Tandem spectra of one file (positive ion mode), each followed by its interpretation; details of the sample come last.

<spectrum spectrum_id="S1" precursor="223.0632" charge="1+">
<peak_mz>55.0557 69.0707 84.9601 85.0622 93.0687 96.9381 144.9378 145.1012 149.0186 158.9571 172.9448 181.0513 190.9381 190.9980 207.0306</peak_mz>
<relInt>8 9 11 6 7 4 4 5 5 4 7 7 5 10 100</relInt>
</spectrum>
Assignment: Formula: undetermined. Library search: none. RT 811 s.

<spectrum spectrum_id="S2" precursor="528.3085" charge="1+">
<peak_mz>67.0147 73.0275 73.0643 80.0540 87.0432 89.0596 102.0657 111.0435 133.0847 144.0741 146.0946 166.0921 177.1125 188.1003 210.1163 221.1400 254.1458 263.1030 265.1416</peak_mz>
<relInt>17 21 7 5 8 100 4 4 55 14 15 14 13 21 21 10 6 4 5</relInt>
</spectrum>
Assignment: Formula: undetermined. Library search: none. RT 778 s.

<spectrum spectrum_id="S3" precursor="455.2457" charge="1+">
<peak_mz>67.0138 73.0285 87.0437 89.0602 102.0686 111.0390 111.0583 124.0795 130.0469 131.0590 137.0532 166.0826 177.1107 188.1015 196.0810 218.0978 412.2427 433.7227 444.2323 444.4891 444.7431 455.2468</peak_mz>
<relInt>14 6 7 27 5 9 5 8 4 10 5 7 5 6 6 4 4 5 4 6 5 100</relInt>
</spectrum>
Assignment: Formula: undetermined. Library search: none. RT 754 s.

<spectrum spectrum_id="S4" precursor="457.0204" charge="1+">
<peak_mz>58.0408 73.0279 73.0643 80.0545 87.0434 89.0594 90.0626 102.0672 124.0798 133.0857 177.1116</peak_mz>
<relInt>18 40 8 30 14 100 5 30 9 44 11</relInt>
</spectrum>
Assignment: Formula: undetermined. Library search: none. RT 758 s.

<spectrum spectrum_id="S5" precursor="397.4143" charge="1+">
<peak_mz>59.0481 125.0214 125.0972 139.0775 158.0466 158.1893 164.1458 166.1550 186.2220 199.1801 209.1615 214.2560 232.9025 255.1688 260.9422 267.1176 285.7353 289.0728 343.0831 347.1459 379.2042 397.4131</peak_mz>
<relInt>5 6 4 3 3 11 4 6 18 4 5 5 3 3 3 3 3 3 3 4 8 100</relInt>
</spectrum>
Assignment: Formula: undetermined. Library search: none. RT 806 s.

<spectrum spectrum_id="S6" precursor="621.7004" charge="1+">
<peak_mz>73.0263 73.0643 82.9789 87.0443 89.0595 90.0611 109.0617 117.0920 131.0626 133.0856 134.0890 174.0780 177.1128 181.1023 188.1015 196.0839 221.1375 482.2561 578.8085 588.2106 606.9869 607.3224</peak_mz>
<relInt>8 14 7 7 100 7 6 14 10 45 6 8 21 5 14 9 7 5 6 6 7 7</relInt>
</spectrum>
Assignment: Formula: undetermined. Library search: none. RT 764 s.

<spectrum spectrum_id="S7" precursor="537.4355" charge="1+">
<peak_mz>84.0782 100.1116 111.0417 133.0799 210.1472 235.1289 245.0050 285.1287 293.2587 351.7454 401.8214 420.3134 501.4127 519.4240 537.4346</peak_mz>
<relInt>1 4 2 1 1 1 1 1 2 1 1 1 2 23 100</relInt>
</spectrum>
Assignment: Losses from the precursor: H2O to 519.4240. Ranked ion formulas (unconfirmed): C30H57N4O4+ (58% of fragment height). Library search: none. RT 809 s.

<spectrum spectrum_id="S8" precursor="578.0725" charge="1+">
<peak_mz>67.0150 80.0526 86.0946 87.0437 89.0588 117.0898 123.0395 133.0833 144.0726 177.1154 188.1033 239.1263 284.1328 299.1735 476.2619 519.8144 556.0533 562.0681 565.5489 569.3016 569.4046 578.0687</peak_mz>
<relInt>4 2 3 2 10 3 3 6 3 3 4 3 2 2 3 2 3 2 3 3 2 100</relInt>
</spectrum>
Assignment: Formula: undetermined. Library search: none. RT 786 s.

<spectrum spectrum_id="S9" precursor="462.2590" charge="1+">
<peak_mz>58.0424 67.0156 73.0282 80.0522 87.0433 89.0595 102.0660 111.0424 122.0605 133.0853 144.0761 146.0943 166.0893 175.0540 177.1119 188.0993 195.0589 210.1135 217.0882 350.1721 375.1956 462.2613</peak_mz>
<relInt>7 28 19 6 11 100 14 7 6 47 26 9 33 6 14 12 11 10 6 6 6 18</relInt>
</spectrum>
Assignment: Formula: undetermined. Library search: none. RT 757 s.

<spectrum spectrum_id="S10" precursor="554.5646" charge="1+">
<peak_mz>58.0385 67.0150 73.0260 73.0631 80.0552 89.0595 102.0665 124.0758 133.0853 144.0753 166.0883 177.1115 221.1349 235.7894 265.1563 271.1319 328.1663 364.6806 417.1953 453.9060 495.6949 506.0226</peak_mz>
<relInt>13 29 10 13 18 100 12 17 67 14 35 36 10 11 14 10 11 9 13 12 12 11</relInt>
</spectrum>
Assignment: Formula: undetermined. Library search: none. RT 783 s.

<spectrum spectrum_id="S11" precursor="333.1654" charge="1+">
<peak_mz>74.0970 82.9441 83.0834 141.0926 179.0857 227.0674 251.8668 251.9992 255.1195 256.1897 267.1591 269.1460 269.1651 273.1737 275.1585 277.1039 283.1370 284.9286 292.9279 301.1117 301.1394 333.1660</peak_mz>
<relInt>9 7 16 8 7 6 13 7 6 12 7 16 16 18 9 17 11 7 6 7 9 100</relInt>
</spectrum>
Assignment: Losses from the precursor: CH4O to 301.1394, C4H8 to 277.1039, C6H6 to 255.1195. Formula: undetermined. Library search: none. RT 794 s.

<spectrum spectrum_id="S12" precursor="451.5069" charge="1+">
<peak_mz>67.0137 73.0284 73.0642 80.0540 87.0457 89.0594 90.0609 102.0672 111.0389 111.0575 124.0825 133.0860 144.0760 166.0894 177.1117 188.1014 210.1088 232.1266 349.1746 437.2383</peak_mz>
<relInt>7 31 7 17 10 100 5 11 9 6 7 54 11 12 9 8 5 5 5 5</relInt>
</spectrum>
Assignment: Formula: undetermined. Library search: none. RT 755 s.

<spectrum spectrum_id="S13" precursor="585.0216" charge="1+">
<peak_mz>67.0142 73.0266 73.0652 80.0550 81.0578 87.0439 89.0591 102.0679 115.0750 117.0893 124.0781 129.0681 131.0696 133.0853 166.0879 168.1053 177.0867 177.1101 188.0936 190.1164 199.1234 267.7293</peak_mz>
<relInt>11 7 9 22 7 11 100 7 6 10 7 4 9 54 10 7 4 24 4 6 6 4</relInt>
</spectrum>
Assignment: Formula: undetermined. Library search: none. RT 758 s.

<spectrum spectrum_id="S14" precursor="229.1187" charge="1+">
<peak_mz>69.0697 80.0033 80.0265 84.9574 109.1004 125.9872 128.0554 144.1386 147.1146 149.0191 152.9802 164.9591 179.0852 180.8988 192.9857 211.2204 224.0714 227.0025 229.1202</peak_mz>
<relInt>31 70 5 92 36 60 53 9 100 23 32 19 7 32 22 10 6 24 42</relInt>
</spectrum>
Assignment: Formula: undetermined. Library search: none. RT 784 s.

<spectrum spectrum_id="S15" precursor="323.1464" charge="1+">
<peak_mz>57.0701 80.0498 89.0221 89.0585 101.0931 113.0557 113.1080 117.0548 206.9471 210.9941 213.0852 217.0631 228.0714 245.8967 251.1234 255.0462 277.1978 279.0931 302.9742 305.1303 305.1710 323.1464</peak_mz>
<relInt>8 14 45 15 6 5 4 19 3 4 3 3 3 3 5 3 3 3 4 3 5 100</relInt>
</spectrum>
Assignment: Best ion formula, uncertain: C17H23O6+. The call may need more than this one scan. Estimated probability 0.58. RT 794 s.
Assigned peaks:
  57.0701: C4H9+
  89.0221: C3H5O3+
  89.0585: C4H9O2+
  117.0548: C5H9O3+
  323.1464: C17H23O6+ precursor

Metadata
Species: Mus musculus
Acquired on: 6545 Q-TOF LC/MS
Preparation in this study: BALF extracted with chloroform-methanol-water (1:3:1); LC-MS/MS on Agilent 6545 Q-TOF, Poroshell 120 SB-C18 column (2.1x100 mm, 2.7 um), positive mode.
Extract: chloroform-methanol-water (1:3:1)
Latitude and longitude as deposited: 40.00 N, 83.02 W
Material: bronchoalveolar lavage fluid
Health: ARDS model
Treatment: sham (no EV treatment)
Study: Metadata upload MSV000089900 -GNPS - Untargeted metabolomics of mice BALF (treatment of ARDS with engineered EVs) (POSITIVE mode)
